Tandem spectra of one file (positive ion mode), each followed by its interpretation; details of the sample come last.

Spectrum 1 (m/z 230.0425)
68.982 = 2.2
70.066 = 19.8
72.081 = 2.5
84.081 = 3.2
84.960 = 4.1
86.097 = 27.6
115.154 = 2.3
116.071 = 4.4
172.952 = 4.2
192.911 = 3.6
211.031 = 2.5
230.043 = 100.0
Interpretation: Best ion formula, uncertain: C10H9NNaO4+. Another ion of the same compound would help confirm this. RT = 1.5 min

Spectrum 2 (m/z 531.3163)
70.066 = 45.1 = C4H8N+
72.081 = 29.4 = C4H10N+
79.034 = 5.6
84.044 = 8.3 = C4H6NO+
84.081 = 9.7 = C5H10N+
86.097 = 100.0 = C5H12N+
130.050 = 10.1 = C5H8NO3+
147.077 = 36.3 = C5H11N2O3+
181.815 = 6.7
218.114 = 24.8 = C8H16N3O4+
250.212 = 6.8 = C11H28N3O3+
302.751 = 6.1
429.265 = 7.8
Interpretation: Best ion formula, uncertain: C23H43N6O8+. Another ion of the same compound would help confirm this. Estimated probability 0.62. RT = 1.5 min

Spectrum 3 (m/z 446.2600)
70.065 = 41.7 = C4H8N+
72.081 = 85.3 = C4H10N+
84.045 = 12.9 = C4H6NO+
84.081 = 13.4 = C5H10N+
86.097 = 100.0 = C5H12N+
102.055 = 10.2 = C4H8NO2+
110.072 = 8.0 = C5H8N3+
129.102 = 29.6 = C6H13N2O+
130.087 = 6.6 = C6H12NO2+
147.113 = 7.6 = C6H15N2O2+
153.012 = 5.9
169.098 = 5.9
171.112 = 6.2 = C8H15N2O2+
173.127 = 7.2
199.180 = 10.2 = C11H23N2O+
446.261 = 9.8 = C19H36N5O7+ precursor
Interpretation: Ion C19H36N5O7+, likely [M+H]+ of C19H35N5O7; structure open. A better scan would help confirm this. Estimated probability 0.85. RT = 1.5 min.
Possible structures for C19H35N5O7 [M+H]+ (probability): CC(C)CC(NC(=O)C(CO)NC(=O)C(CCC(N)=O)NC(=O)C(N)C(C)C)C(=O)O (in silico): 0.08; CCC(C)C(NC(=O)C(CO)NC(=O)C(CCC(N)=O)NC(=O)C(N)C(C)C)C(=O)O (in silico): 0.04; not listed: 0.88

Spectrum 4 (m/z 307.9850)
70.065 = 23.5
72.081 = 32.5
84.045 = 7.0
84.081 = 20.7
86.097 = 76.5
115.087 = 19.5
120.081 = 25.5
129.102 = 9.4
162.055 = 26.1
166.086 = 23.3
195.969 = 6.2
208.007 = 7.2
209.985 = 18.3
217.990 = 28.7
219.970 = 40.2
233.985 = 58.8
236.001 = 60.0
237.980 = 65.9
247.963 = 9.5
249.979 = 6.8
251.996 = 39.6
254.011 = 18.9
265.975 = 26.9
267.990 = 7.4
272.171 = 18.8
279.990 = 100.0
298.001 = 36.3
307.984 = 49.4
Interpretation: Likely iron adduct ion: FeC11H10NO6+. Estimated probability 0.57. RT = 1.5 min

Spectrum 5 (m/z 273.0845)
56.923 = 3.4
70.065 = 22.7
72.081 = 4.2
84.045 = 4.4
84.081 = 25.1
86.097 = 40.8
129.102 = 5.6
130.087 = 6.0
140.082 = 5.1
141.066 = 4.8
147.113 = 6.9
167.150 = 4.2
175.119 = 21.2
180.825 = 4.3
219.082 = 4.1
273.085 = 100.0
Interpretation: Best ion formula, uncertain: C12H14N2NaO4+. Another ion of the same compound would help confirm this. RT = 1.5 min

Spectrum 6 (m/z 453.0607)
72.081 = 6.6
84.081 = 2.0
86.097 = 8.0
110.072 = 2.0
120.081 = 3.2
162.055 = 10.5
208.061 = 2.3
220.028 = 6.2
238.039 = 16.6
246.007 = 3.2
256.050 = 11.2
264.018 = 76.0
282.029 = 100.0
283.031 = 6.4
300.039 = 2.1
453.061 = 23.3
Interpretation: Fragments with one fitting formula: 86.097 C5H12N+, 72.081 C4H10N+. Candidate ion formulas, none certain: C18H17N2O10S+ (score 0.20, explains 93%). RT = 1.5 min

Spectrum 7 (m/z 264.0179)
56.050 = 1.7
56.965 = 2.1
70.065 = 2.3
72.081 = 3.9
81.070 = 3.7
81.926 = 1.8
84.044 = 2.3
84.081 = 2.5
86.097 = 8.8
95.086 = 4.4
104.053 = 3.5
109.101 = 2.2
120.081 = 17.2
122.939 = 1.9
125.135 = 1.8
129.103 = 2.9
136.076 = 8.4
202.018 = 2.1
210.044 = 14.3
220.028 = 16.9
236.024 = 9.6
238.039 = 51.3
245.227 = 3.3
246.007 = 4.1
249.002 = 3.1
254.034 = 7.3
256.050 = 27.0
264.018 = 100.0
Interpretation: Neutral losses: CO to 236.024, CO2 to 220.028. Fragments with one fitting formula: 81.070 C6H9+. RT = 1.5 min

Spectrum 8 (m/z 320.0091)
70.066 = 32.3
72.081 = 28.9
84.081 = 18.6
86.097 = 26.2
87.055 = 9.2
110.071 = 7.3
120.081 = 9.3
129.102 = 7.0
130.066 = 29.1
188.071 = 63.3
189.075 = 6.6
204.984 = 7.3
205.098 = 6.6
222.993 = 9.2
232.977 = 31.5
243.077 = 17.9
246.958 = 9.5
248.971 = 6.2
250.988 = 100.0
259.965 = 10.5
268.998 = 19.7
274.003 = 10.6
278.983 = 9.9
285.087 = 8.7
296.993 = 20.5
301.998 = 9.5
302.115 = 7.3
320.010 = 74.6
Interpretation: Fragments with one fitting formula: 110.071 C5H8N3+, 87.055 C3H7N2O+, 86.097 C5H12N+, 84.081 C5H10N+, 72.081 C4H10N+, 70.066 C4H8N+. Possible markers: 86.097 (leucine or isoleucine immonium), 84.081 (lysine or pipecolate immonium), 70.066 (proline immonium). Candidate ion formulas, none certain: C12H12Cl2NO5+ (score 0.47, explains 80%). RT = 1.5 min

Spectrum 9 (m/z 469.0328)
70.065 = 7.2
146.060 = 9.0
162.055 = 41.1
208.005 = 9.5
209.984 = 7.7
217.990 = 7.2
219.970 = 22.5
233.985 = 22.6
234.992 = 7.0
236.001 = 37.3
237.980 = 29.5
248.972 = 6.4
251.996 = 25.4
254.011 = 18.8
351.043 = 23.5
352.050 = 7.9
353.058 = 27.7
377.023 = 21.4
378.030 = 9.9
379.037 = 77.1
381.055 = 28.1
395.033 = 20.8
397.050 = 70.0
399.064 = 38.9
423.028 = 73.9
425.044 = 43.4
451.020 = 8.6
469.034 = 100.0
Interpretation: Neutral losses: CO2 to 425.044, CH2O2 to 423.028, C2H2O3 to 395.033. Fragments with one fitting formula: 70.065 C4H8N+. Candidate ion formulas, none certain: C18H11F2N2O11+ (score 0.36, explains 94%); C21H13N2O9S+ (score 0.33, explains 91%); C15H12F3N2O12+ (score 0.20, explains 94%). RT = 1.6 min

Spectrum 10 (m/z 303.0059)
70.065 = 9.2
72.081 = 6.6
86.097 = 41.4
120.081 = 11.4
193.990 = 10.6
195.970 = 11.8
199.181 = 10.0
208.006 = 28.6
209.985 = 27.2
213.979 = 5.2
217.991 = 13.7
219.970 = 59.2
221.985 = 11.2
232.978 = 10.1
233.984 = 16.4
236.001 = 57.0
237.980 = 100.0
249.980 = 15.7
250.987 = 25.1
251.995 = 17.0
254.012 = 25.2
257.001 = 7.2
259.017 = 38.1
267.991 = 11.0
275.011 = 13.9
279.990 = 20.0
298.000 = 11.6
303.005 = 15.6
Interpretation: Likely iron adduct ion: FeC12H11N2O4+. Estimated probability 0.75. RT = 1.6 min

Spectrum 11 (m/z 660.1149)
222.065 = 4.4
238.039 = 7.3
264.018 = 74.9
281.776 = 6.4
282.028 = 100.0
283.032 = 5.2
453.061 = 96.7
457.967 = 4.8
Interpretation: Candidate ion formulas, none certain: C20H32NNaO20P+ (score 0.24, explains 94%). RT = 1.6 min

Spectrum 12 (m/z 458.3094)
70.065 = 100.0 = C4H8N+
72.081 = 13.0 = C4H10N+
74.060 = 34.4 = C3H8NO+
84.045 = 30.0 = C4H6NO+
84.081 = 26.2 = C5H10N+
86.097 = 75.6 = C5H12N+
101.071 = 9.1 = C4H9N2O+
110.072 = 7.9 = C5H8N3+
129.066 = 7.0 = C5H9N2O2+
129.102 = 10.0 = C6H13N2O+
130.086 = 8.0 = C6H12NO2+
137.122 = 5.5
140.070 = 6.0 = C7H10NO2+
147.077 = 12.2 = C5H11N2O3+
162.056 = 13.3 = C9H8NO2+
175.120 = 27.2 = C6H15N4O2+
183.149 = 9.5 = C10H19N2O+
185.165 = 9.6 = C10H21N2O+
203.102 = 8.0 = C8H15N2O4+
213.161 = 7.9 = C11H21N2O2+
225.170 = 7.4
245.115 = 7.5 = C11H13N6O+
246.146 = 14.5
252.024 = 48.6
268.040 = 7.3
359.955 = 9.0
439.074 = 9.2
458.310 = 64.3 = C20H40N7O5+ precursor
Interpretation: Ion C20H40N7O5+, likely [M+H]+ of C20H39N7O5; structure open. A better scan would help confirm this. Estimated probability 0.84. RT = 1.6 min

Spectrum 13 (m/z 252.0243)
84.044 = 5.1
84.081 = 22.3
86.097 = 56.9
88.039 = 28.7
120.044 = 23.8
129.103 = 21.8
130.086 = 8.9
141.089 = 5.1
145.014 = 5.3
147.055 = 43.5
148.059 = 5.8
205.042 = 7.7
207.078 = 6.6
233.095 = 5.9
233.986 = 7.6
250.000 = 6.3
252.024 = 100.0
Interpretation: Fragments with one fitting formula: 145.014 C5H5O5+, 88.039 C3H6NO2+. RT = 1.6 min

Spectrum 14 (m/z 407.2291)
52.998 = 5.5
70.065 = 37.5 = C4H8N+
70.071 = 7.6
72.081 = 41.6 = C4H10N+
84.081 = 8.9 = C5H10N+
86.097 = 47.4 = C5H12N+
110.071 = 12.5 = C5H8N3+
120.081 = 100.0 = C8H10N+
121.014 = 7.3 = C3H5O5+
129.102 = 41.0 = C6H13N2O+
130.050 = 16.4 = C5H8NO3+
136.076 = 10.8 = C8H10NO+
147.077 = 40.8 = C5H11N2O3+
147.113 = 34.8 = C6H15N2O2+
167.932 = 7.7
222.995 = 7.8
233.164 = 13.6 = C14H21N2O+ (C6H10N2O4 lost)
407.228 = 31.6 = C20H31N4O5+ precursor
Interpretation: Ion C20H31N4O5+, likely [M+H]+ of C20H30N4O5; structure open. Estimated probability 0.89. RT = 1.6 min.
Possible structures for C20H30N4O5 [M+H]+ (probability): CC(=O)NC(C)C(=O)NC(Cc1ccccc1)C(=O)NC(CCCCN)C(=O)O (in silico): 0.18; NCCCCC(NC(=O)C(Cc1ccccc1)NC(=O)C1CC(O)CN1)C(=O)O (in silico): 0.03; not listed: 0.79

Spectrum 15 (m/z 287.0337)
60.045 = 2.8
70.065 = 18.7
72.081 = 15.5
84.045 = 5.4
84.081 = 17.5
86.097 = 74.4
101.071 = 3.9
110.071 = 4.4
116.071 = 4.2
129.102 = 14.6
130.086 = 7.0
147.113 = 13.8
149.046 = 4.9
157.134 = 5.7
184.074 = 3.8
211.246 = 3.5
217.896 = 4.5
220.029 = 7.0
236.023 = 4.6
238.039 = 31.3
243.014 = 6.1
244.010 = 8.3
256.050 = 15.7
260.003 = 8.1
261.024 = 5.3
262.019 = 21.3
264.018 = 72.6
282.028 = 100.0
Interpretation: Fragments with one fitting formula: 86.097 C5H12N+, 84.081 C5H10N+, 84.045 C4H6NO+, 72.081 C4H10N+, 70.065 C4H8N+. Possible markers: 84.081 (lysine or pipecolate immonium), 70.065 (proline immonium). RT = 1.7 min

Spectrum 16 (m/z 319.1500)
70.065 = 11.9 = C4H8N+
72.081 = 14.7 = C4H10N+
84.081 = 5.4 = C5H10N+
86.097 = 12.3 = C5H12N+
88.040 = 3.5
110.071 = 4.1 = C5H8N3+
120.081 = 3.9
129.102 = 6.5 = C6H13N2O+ (C8H6N4O2 lost)
130.066 = 4.4 = C9H8N+ (C5H11N5O3 lost)
131.062 = 3.4
162.055 = 3.5
173.129 = 11.5
188.071 = 17.4 = C11H10NO2+ (C3H9N5O lost)
231.077 = 12.0 = C12H11N2O3+ (C2H8N4 lost)
232.977 = 13.3
246.957 = 4.4
248.972 = 4.7
250.988 = 24.7
259.119 = 22.6 = C13H15N4O2+ (CH4N2O lost)
259.965 = 3.5
277.130 = 100.0 = C13H17N4O3+ (CH2N2 lost)
278.131 = 3.8
278.981 = 4.8
284.114 = 4.0
301.140 = 4.7 = C14H17N6O2+ (H2O lost)
302.125 = 59.0 = C14H16N5O3+ (NH3 lost)
303.128 = 3.9
319.152 = 62.9 = C14H19N6O3+ precursor
Interpretation: Best ion formula, uncertain: C14H19N6O3+. A better scan would help confirm this. Estimated probability 0.62. RT = 1.7 min

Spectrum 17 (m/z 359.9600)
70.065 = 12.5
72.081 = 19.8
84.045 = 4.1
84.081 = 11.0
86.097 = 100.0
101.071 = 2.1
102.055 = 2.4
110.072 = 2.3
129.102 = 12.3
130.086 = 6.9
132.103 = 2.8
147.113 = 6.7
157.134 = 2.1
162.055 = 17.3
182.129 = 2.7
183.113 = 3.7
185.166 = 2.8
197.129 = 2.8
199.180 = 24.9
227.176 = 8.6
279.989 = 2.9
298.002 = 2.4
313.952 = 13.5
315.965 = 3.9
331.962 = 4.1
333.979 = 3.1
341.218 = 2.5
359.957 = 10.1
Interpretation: Fragments with one fitting formula: 147.113 C6H15N2O2+, 130.086 C6H12NO2+, 129.102 C6H13N2O+, 86.097 C5H12N+, 84.081 C5H10N+, 72.081 C4H10N+, 70.065 C4H8N+. Possible markers: 86.097 (leucine or isoleucine immonium). RT = 1.7 min

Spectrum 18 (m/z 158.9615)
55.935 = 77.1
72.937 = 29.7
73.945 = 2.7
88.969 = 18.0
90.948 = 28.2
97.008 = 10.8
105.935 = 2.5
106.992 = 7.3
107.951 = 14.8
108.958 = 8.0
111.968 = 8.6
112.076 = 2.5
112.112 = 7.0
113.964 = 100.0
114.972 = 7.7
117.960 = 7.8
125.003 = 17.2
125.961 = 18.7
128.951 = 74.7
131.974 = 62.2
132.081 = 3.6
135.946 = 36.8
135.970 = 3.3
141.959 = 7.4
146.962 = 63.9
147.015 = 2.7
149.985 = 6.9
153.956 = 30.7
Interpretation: Reads as inorganic or metal-containing ion. Estimated probability 0.80. RT = 1.7 min

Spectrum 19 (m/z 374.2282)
70.065 = 18.2 = C4H8N+
72.081 = 13.0 = C4H10N+
84.045 = 5.4 = C4H6NO+
84.081 = 13.0 = C5H10N+
86.097 = 100.0 = C5H12N+
102.055 = 2.9
110.071 = 12.3 = C5H8N3+
120.081 = 2.1
129.103 = 12.5 = C6H13N2O+
130.086 = 6.8 = C6H12NO2+
147.113 = 10.3 = C6H15N2O2+
148.061 = 7.9 = C5H10NO4+
175.120 = 2.9
197.129 = 2.1
199.181 = 36.7 = C11H23N2O+ (C6H9NO5 lost)
227.176 = 10.5 = C12H23N2O2+ (C5H9NO4 lost)
261.145 = 6.0 = C11H21N2O5+ (C6H11NO lost)
274.186 = 2.9
Interpretation: [M+H]+ of C17H31N3O6; a weak lead is Ile-Ile-Glu, CCC(C)C(N)C(=O)NC(C(=O)NC(CCC(=O)O)C(=O)O)C(C)CC or something close to it. Estimated probability 0.51. RT = 1.7 min.
Possible structures for C17H31N3O6 [M+H]+ (probability): Ile-Ile-Glu, CCC(C)C(N)C(=O)NC(C(=O)NC(CCC(=O)O)C(=O)O)C(C)CC: 0.16; Leu-Leu-Glu, CC(C)CC(N)C(=O)NC(CC(C)C)C(=O)NC(CCC(=O)O)C(=O)O: 0.10; Ile-Leu-Glu, CCC(C)C(N)C(=O)NC(CC(C)C)C(=O)NC(CCC(=O)O)C(=O)O: 0.07; Leu-Ile-Glu, CCC(C)C(NC(=O)C(N)CC(C)C)C(=O)NC(CCC(=O)O)C(=O)O: 0.05; not listed: 0.62

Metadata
Species: Mus musculus
Mass spectrometer: Q Exactive
Study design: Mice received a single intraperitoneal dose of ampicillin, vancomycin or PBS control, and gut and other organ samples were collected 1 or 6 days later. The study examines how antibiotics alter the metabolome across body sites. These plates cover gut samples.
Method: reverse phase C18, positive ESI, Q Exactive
Extract: methanol-water (1:1)
Study: ABX 3D Mouse Plates 1-16
Tags: 3DMouse
